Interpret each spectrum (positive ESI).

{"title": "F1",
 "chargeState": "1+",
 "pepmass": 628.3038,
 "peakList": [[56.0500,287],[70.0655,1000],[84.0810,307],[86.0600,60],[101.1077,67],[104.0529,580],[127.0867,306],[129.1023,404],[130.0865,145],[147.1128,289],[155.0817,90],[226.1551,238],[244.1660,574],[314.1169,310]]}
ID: Fragments with one fitting formula: 147.1128 C6H15N2O2+, 101.1077 C5H13N2+, 86.0600 C4H8NO+, 84.0810 C5H10N+, 70.0655 C4H8N+, 56.0500 C3H6N+. Possible markers: 84.0810 (lysine or pipecolate immonium), 70.0655 (proline immonium). RT = 1.5 min

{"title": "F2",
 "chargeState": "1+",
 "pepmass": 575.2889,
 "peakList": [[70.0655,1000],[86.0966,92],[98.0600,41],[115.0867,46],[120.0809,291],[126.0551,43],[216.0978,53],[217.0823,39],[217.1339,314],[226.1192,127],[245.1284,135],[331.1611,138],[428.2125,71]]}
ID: Fragments with one fitting formula: 120.0809 C8H10N+, 86.0966 C5H12N+, 70.0655 C4H8N+. Possible markers: 120.0809 (phenylalanine immonium), 70.0655 (proline immonium). RT = 1.7 min

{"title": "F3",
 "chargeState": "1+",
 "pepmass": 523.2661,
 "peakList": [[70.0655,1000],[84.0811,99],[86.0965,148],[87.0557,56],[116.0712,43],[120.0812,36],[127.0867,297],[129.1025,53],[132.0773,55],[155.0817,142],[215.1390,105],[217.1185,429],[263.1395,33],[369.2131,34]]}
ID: Fragments with one fitting formula: 129.1025 C6H13N2O+, 87.0557 C3H7N2O+, 86.0965 C5H12N+, 84.0811 C5H10N+, 70.0655 C4H8N+. Possible markers: 70.0655 (proline immonium). Formula candidates: C26H39N2O9+ 0.11. RT = 1.7 min

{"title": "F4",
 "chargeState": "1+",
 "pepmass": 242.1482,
 "peakList": [[84.0446,354,"C4H6NO+"],[86.0966,821,"C5H12N+"],[129.0659,281,"C5H9N2O2+"],[141.0659,73,"C6H9N2O2+"],[169.1340,36],[197.1286,1000,"C10H17N2O2+"],[225.1236,971,"C11H17N2O3+"],[242.1502,40,"precursor"]]}
ID: Tentatively CC(C)CC1NC(=O)C(CCC(N)=O)NC1=O or a related isomer (C11H19N3O3, [M+H]+). Likely class: Carboxylic acids and derivatives. RT = 1.9 min.
Chance of each structure for C11H19N3O3 [M+H]+: CC(C)CC1NC(=O)C(CCC(N)=O)NC1=O (0.64); 3-(5-butan-2-yl-3,6-dioxopiperazin-2-yl)propanamide, CCC(C)C1NC(=O)C(CCC(N)=O)NC1=O (in silico) (0.03); something else (0.33)

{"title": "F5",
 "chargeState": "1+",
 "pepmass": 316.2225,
 "peakList": [[70.0654,35],[86.0966,1000,"C5H12N+"],[132.1020,119,"C6H14NO2+"],[157.1337,626,"C8H17N2O+"],[185.1286,352,"C9H17N2O2+"],[203.1392,137,"C9H19N2O3+"]]}
ID: Ion C15H30N3O4+, likely [M+H]+ of C15H29N3O4; structure open. RT = 3.7 min

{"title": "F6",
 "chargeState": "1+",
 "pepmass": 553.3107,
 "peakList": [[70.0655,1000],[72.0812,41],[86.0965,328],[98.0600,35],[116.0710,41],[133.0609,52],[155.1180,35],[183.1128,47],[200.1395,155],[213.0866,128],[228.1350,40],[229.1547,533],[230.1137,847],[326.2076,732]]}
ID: Fragments with one fitting formula: 86.0965 C5H12N+, 70.0655 C4H8N+. Possible markers: 86.0965 (leucine or isoleucine immonium), 70.0655 (proline immonium). RT = 4.8 min

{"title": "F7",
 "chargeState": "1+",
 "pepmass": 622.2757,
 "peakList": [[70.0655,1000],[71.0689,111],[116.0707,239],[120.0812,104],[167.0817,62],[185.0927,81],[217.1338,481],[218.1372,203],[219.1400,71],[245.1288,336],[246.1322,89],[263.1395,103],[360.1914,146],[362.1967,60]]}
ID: Fragments with one fitting formula: 120.0812 C8H10N+, 116.0707 C5H10NO2+, 70.0655 C4H8N+. Possible markers: 70.0655 (proline immonium). RT = 5.2 min

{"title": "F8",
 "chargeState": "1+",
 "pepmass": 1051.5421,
 "peakList": [[70.0654,703,"C4H8N+"],[127.0869,206,"C6H11N2O+"],[155.0815,225,"C7H11N2O2+"],[180.1023,196,"C10H14NO2+"],[216.1231,201,"C10H18NO4+"],[217.1338,172,"C13H17N2O+"],[229.1549,1000,"C11H21N2O3+"],[245.1286,124,"C14H17N2O2+"],[286.1769,158],[313.1547,219,"C18H21N2O3+"],[325.1564,111],[343.1660,251],[371.1584,152],[383.2299,385]]}
ID: Ion C52H75N8O15+, likely [M+H]+ of C52H74N8O15; structure open. Likely class: Carboxylic acids and derivatives. RT = 6.1 min

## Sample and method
Organism: Bacteroides thetaiotaomicron
MS platform: Q Exactive
Study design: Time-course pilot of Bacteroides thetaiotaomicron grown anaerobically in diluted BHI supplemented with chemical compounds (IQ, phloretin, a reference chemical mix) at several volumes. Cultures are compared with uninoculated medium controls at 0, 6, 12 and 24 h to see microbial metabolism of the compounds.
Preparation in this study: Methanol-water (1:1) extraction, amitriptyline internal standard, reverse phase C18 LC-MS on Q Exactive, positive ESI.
Strain: VPI-5482
Medium: diluted BHI
Time: 12 h
Extract: methanol-water (1:1)
Method: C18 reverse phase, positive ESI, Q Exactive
Dose: 50 uL
Treatment: phloretin
Material: culture supernatant
Setting: anaerobic
Project: Bacteroides thetaiotaomicron
Tags: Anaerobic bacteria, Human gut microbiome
